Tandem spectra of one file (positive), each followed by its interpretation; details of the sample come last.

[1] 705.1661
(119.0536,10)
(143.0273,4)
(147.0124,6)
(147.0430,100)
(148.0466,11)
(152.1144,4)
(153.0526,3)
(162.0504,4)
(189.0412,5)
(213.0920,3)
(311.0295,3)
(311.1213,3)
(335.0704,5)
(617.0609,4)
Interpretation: Best ion formula, uncertain: C30H34NaO18+. Another ion of the same compound would help confirm this. Retention 182 s.
Annotated peaks: 147.0430: C9H7O2+

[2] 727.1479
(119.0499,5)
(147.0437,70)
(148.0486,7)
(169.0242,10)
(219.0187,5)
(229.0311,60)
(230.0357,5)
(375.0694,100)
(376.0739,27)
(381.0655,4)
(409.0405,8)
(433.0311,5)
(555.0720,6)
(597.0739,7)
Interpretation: Best ion formula, uncertain: C32H32NaO18+. Retention 177 s.
Annotated peaks: 119.0499: C8H7O+; 147.0437: C9H7O2+; 169.0242: C9H6NaO2+; 229.0311: C7H10NaO7+; 597.0739: C24H21O18+

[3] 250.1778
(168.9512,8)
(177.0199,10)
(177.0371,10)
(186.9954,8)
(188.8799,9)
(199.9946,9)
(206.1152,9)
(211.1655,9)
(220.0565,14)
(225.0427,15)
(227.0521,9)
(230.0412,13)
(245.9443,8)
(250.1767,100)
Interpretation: Composition C13H25NNaO2+; not identified further. Another ion of the same compound would help confirm this. Retention 291 s.

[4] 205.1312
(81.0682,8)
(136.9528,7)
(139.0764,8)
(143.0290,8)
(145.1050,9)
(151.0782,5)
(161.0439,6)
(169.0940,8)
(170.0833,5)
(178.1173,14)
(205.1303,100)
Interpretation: Composition C10H18N2NaO+; not identified further. A better scan would help confirm this. Retention 178 s.

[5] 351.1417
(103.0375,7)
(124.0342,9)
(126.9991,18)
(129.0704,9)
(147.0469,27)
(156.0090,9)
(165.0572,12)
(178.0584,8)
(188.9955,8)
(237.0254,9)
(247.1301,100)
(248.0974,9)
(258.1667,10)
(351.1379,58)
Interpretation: No formula scored well. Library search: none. Retention 190 s.

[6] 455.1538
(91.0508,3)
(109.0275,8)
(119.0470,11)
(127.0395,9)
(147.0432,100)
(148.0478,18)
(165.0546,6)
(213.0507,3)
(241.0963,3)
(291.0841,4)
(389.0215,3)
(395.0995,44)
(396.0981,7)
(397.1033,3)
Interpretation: Best ion formula, uncertain: C21H27O11+. A better scan would help confirm this. Retention 179 s.
Annotated peaks: 109.0275: C6H5O2+; 127.0395: C6H7O3+; 147.0432: C9H7O2+; 165.0546: C9H9O3+; 395.0995: C18H19O10+ loss of C3H8O

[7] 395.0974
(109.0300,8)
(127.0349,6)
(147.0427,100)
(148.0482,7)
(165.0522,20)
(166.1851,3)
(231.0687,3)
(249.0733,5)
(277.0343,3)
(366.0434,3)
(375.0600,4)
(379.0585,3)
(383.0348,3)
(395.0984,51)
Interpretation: Best ion formula, uncertain: C18H19O10+. Retention 180 s.
Annotated peaks: 147.0427: C9H7O2+; 249.0733: C13H13O5+; 395.0984: precursor

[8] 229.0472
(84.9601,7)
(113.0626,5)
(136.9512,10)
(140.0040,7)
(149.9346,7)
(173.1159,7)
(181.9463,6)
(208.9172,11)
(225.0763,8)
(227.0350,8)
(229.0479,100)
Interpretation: Composition C11H10NaO4+; not identified further. Another ion of the same compound would help confirm this. Retention 252 s.

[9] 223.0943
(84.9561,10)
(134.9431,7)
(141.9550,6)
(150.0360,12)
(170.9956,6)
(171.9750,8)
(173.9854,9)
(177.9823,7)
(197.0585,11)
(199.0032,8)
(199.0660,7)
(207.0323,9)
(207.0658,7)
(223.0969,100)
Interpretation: Likely siloxane background ion. A better scan would help confirm this. Retention 285 s.

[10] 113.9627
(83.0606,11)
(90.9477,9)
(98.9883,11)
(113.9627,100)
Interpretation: Likely iron adduct ion: FeC2H4NO+. A better scan would help confirm this. Retention 283 s.

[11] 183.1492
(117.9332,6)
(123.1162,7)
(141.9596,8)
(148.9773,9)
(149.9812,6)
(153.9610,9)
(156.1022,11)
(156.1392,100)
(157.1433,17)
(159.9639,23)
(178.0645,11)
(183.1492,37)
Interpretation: C10H19N2O+; most likely C10H18N2O as [M+H]+. No structure assigned. A better scan would help confirm this. Retention 178 s.
Annotated peaks: 123.1162: C9H15+ loss of CH4N2O; 156.1392: C9H18NO+ loss of HCN; 183.1492: precursor

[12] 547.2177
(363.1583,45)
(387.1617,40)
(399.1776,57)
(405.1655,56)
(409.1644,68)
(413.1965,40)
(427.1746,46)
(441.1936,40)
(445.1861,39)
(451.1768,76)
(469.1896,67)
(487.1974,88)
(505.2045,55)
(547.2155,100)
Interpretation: Best ion formula, uncertain: C28H35O11+. Retention 244 s.
Annotated peaks: 363.1583: C23H23O4+; 387.1617: C18H27O9+; 399.1776: C23H27O6+; 405.1655: C25H25O5+; 409.1644: C24H25O6+; 413.1965: C24H29O6+; 427.1746: C24H27O7+; 445.1861: C24H29O8+; 451.1768: C26H27O7+ loss of C2H8O4; 487.1974: C26H31O9+ loss of C2H4O2; 505.2045: C26H33O10+ loss of C2H2O; 547.2155: precursor

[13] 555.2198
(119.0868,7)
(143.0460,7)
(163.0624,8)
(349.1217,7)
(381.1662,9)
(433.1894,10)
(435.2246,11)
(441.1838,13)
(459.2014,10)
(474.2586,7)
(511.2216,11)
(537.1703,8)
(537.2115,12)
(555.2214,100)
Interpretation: Best ion formula, uncertain: C28H36NaO10+. A better scan would help confirm this. Retention 211 s.

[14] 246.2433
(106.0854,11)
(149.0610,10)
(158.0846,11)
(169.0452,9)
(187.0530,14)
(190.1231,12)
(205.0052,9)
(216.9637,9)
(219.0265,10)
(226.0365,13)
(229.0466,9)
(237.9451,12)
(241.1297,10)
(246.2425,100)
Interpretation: Best ion formula, uncertain: C14H32NO2+. Retention 256 s.

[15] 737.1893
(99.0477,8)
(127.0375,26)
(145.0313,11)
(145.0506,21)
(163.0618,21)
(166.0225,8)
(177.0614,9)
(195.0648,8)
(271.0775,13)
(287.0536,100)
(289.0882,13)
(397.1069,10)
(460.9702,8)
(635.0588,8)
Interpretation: Best ion formula, uncertain: C33H37O19+. Retention 195 s.
Annotated peaks: 127.0375: C6H7O3+; 195.0648: C10H11O4+; 287.0536: C15H11O6+; 397.1069: C25H17O5+

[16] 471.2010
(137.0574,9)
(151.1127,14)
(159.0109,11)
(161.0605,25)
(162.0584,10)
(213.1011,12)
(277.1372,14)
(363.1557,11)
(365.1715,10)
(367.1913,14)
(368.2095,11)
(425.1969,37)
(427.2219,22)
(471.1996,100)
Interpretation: Best ion formula, uncertain: C26H31O8+. A better scan would help confirm this. Retention 294 s.

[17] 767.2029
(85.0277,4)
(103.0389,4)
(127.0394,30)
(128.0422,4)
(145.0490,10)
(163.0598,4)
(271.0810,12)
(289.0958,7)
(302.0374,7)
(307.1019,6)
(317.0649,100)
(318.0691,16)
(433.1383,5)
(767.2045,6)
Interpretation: C34H39O20+; most likely C34H38O20 as [M+H]+. No structure assigned. Retention 198 s.
Candidates for C34H38O20 [M+H]+, with the chance of each: COc1cc(-c2oc3cc(O)cc(O)c3c(=O)c2OC2OC(COC(=O)CC(C)(O)CC(=O)O)C(O)C(O)C2OC2OC(C)C(=O)C(O)C2O)ccc1O (in silico), p=0.11; something else, p=0.89
Annotated peaks: 103.0389: C4H7O3+; 127.0394: C6H7O3+; 145.0490: C6H9O4+; 271.0810: C12H15O7+; 307.1019: C12H19O9+; 317.0649: C16H13O7+; 767.2045: precursor

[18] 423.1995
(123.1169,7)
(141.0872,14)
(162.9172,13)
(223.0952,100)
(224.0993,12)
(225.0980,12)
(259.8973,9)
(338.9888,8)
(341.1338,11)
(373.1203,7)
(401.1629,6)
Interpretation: Best ion formula, uncertain: C20H32NaO8+. A better scan would help confirm this. Retention 278 s.
Annotated peaks: 123.1169: C9H15+; 141.0872: C6H14NaO2+

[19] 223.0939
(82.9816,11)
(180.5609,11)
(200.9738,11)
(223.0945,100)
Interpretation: Best ion formula, uncertain: C10H16NaO4+. Another ion of the same compound would help confirm this. Retention 284 s.

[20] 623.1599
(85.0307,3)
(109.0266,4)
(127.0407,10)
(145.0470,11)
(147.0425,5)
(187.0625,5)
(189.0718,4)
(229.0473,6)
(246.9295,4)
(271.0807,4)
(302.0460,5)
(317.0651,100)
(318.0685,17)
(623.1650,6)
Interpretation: [M+H]+ of C28H30O16; a weak lead is COc1cc(-c2oc3cc(O)cc(O)c3c(=O)c2OC2OC(COC(=O)CC(C)(O)CC(=O)O)C(O)C(O)C2O)ccc1O or something close to it. Retention 180 s.
Candidates for C28H30O16 [M+H]+, with the chance of each: COc1cc(-c2oc3cc(O)cc(O)c3c(=O)c2OC2OC(COC(=O)CC(C)(O)CC(=O)O)C(O)C(O)C2O)ccc1O, p=0.19; something else, p=0.81
Annotated peaks: 147.0425: C9H7O2+; 229.0473: C13H9O4+; 317.0651: C16H13O7+; 623.1650: precursor

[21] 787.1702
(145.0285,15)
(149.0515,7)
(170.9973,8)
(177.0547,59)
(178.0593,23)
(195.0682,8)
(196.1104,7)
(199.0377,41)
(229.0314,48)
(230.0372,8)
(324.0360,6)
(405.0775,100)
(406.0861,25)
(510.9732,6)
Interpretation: C34H36NaO20+; most likely C17H18O10 as [2M+Na]+. No structure assigned. Another ion of the same compound would help confirm this. Retention 185 s.
Annotated peaks: 145.0285: C9H5O2+; 177.0547: C10H9O3+; 229.0314: C7H10NaO7+

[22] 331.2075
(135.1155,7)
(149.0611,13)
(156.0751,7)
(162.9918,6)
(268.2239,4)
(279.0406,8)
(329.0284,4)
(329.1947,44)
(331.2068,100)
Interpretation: Composition C15H32NaO6+; not identified further. Another ion of the same compound would help confirm this. Retention 182 s.

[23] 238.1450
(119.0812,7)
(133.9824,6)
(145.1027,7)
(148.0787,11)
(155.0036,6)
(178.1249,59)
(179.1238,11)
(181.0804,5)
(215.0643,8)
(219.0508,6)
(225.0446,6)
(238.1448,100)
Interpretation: Composition C13H20NO3+; not identified further. A better scan would help confirm this. Retention 289 s.

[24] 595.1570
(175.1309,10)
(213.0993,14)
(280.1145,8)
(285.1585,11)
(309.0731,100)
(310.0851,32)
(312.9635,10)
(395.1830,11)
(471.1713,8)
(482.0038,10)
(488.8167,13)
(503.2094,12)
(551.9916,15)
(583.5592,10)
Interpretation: Composition C32H28NaO10+; not identified further. A better scan would help confirm this. Retention 282 s.

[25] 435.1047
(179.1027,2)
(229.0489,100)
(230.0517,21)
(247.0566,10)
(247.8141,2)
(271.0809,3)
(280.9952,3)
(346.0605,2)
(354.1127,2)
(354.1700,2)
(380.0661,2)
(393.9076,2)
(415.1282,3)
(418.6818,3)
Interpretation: Best ion formula, uncertain: C22H20NaO8+. Retention 253 s.
Annotated peaks: 229.0489: C13H9O4+; 247.0566: C11H12NaO5+

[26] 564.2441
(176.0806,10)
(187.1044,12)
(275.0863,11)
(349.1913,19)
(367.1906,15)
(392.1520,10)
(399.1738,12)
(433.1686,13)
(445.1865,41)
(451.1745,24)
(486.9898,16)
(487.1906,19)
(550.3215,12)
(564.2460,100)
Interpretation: Best ion formula, uncertain: C28H38NO11+. Another ion of the same compound would help confirm this. Retention 243 s.
Annotated peaks: 349.1913: C27H25+; 367.1906: C23H27O4+; 392.1520: C16H26NO10+; 433.1686: C19H29O11+; 445.1865: C24H29O8+; 451.1745: C26H27O7+; 487.1906: C26H31O9+ loss of C2H7NO2; 564.2460: precursor

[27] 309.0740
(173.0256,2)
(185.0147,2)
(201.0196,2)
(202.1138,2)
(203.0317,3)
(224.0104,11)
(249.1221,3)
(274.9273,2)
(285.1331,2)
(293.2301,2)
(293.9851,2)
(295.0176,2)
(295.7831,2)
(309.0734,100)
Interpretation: Best ion formula, uncertain: C16H14NaO5+. Retention 280 s.

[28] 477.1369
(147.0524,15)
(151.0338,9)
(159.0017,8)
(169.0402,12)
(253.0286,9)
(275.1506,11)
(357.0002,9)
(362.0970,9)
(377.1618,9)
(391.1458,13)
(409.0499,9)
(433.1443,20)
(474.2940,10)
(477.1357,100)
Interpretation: Best ion formula, uncertain: C21H26NaO11+. Another ion of the same compound would help confirm this. Retention 180 s.

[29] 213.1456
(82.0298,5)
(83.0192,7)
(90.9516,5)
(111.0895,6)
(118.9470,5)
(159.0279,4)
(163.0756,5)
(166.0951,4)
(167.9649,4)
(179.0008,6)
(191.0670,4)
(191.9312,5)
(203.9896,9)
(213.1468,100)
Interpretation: Best ion formula, uncertain: C10H22NaO3+. Another ion of the same compound would help confirm this. Retention 226 s.

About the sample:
Species: Citrus medica
MS platform: maXis 4G
Material: leaf
Strain: Citron
Extract: ethanol
Dataset: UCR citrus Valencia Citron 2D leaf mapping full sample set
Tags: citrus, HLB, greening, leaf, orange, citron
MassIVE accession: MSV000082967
